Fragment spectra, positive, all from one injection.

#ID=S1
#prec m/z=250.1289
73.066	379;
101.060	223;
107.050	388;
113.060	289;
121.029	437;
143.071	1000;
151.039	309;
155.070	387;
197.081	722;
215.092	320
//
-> Ion C10H20NO6+, likely [M+NH4]+ of C10H16O6; structure open. Confidence 0.72. Retention 3.3 min.
Fragment ions: 215.092: C10H15O5+; 197.081: C10H13O4+; 155.070: C8H11O3+; 151.039: C8H7O3+; 121.029: C7H5O2+; 113.060: C6H9O2+; 107.050: C7H7O+; 101.060: C5H9O2+; 73.066: C4H9O+

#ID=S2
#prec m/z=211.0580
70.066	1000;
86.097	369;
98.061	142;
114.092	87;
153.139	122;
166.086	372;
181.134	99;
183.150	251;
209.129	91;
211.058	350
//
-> No confident match or formula. Retention 3.3 min.

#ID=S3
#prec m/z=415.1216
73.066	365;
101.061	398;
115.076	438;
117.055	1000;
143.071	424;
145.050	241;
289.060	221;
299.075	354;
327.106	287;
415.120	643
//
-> Small ions: 117.055 C5H9O3+, 115.076 C6H11O2+, 101.061 C5H9O2+, 73.066 C4H9O+. Retention 3.3 min.

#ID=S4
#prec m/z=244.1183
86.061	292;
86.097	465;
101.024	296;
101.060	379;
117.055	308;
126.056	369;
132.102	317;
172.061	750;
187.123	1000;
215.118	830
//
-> Tentative composition C11H18NO5+. A better scan would help confirm this. Confidence 0.60. Retention 3.3 min.
Fragment ions: 172.061: C7H10NO4+; 132.102: C6H14NO2+; 126.056: C6H8NO2+; 117.055: C5H9O3+; 101.060: C5H9O2+; 101.024: C4H5O3+; 86.097: C5H12N+; 86.061: C4H8NO+

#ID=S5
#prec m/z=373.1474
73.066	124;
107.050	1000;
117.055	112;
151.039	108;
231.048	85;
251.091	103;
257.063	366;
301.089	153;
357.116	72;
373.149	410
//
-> Small ions: 117.055 C5H9O3+, 107.050 C7H7O+, 73.066 C4H9O+. Tentative formulas, best first: C21H25O4S+ (score 0.14, explains 87%); C15H26NaO9+ (score 0.14, explains 87%). Retention 3.3 min.

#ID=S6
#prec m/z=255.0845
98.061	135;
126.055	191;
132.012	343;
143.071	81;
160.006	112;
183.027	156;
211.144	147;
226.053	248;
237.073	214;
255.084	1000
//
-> Tentative composition C10H16NaO6+. Another ion of the same compound would help confirm this. Retention 3.3 min.

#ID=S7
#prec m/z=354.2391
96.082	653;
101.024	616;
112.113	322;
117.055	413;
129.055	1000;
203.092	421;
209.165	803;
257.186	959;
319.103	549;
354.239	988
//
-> Small ions: 129.055 C6H9O3+, 117.055 C5H9O3+, 112.113 C7H14N+, 101.024 C4H5O3+, 96.082 C6H10N+. Tentative formulas, best first: C18H32N3O4+ (score 0.45, explains 83%). Retention 3.3 min.

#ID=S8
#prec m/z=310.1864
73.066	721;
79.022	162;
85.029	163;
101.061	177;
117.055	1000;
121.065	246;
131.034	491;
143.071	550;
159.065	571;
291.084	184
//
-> Tentative formulas, best first: C13H28NO7+ (score 0.65, explains 80%). Top candidate: [M+NH4]+ of C13H24O7. Under C13H28NO7+: main product ions: 159.065 C7H11O4+, 131.034 C5H7O4+, 121.065 C8H9O+, 117.055 C5H9O3+, 101.061 C5H9O2+, 85.029 C4H5O2+, 73.066 C4H9O+. Retention 3.3 min.

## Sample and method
Organism or sample type: Fusarium fujikuroi
MS platform: Q Exactive
Treatment: unconditioned medium control
Material: culture extract
Medium: high-nitrogen ICI medium (60 mM NH4NO3)
Project: Fusarium
